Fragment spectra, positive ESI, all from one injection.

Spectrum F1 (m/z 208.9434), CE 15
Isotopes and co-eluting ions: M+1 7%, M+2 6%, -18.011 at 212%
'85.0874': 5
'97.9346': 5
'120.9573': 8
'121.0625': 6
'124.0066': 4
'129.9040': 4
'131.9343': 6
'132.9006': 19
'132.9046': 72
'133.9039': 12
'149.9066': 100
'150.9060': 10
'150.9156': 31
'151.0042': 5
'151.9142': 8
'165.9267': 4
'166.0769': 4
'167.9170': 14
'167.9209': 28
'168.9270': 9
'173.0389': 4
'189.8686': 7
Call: Reads as inorganic or metal-containing ion. A better scan would help confirm this. Elutes at 14.7 min.

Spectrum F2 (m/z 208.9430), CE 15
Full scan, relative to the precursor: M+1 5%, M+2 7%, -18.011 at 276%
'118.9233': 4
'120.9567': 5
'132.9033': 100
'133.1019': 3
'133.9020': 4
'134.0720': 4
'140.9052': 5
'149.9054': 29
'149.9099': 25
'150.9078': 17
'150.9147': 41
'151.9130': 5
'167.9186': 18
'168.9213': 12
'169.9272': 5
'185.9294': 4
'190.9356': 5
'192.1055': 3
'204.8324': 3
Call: Reads as inorganic or metal-containing ion. Elutes at 14.6 min.

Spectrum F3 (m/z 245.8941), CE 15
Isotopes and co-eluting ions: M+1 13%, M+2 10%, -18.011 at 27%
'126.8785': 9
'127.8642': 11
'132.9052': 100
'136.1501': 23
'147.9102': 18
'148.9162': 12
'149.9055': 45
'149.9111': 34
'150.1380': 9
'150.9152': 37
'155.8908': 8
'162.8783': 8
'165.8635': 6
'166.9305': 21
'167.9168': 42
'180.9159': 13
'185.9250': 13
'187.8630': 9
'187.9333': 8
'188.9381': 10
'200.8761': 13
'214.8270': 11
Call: Reads as inorganic or metal-containing ion. A better scan would help confirm this. Elutes at 14.8 min.

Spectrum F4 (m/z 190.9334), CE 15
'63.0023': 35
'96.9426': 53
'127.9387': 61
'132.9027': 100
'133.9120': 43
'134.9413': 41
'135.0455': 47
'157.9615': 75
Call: Reads as inorganic or metal-containing ion. A better scan would help confirm this. Elutes at 15.0 min.

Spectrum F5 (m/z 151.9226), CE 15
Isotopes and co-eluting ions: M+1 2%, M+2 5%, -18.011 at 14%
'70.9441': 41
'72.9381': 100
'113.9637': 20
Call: Reads as inorganic or metal-containing ion. Elutes at 14.6 min.

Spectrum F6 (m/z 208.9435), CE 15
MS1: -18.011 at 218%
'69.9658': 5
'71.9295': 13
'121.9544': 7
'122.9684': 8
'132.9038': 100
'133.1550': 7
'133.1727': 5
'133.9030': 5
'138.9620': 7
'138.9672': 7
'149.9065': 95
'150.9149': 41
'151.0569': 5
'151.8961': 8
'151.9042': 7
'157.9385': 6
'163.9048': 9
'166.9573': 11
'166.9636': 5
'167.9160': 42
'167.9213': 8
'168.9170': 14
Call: Reads as inorganic or metal-containing ion. Elutes at 14.9 min.

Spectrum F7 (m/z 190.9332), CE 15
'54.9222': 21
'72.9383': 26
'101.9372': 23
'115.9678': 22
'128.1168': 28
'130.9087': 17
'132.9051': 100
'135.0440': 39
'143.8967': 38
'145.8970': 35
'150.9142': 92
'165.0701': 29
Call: Reads as inorganic or metal-containing ion. A better scan would help confirm this. Elutes at 14.9 min.

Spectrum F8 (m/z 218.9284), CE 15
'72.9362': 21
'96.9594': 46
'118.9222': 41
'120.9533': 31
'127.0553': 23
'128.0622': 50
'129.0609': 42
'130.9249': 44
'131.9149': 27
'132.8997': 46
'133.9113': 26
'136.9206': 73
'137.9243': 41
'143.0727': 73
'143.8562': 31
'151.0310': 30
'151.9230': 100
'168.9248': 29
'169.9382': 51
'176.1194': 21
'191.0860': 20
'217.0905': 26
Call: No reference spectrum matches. No formula scored well. Losses from the precursor: H3PO4 to 120.9533. Elutes at 14.6 min.

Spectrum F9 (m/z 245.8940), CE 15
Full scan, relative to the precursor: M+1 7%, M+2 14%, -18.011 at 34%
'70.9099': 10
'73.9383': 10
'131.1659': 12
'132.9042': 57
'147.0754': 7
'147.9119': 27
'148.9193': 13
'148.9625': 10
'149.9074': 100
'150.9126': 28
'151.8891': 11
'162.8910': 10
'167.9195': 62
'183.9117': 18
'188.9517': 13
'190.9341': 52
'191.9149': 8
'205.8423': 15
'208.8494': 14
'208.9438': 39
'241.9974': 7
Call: Reads as inorganic or metal-containing ion. Elutes at 14.9 min.

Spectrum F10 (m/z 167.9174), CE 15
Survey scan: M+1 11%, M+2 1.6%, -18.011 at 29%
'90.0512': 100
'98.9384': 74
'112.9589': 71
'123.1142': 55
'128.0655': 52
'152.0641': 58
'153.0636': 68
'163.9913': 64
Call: Reads as inorganic or metal-containing ion. A better scan would help confirm this. Elutes at 14.8 min.

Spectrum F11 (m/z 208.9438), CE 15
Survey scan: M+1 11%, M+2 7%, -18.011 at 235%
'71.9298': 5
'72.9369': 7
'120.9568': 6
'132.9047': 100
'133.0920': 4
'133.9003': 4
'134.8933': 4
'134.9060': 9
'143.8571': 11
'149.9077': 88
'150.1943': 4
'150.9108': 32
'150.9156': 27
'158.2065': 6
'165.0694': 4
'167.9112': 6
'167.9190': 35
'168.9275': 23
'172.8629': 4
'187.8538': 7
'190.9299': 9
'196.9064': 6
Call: Reads as inorganic or metal-containing ion. Elutes at 14.5 min.

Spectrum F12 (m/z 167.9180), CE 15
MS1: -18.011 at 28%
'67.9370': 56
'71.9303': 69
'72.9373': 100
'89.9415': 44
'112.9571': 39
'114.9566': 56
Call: Reads as inorganic or metal-containing ion. A better scan would help confirm this. Elutes at 14.6 min.

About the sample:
Acquired on: Waters SYNAPT G2-S
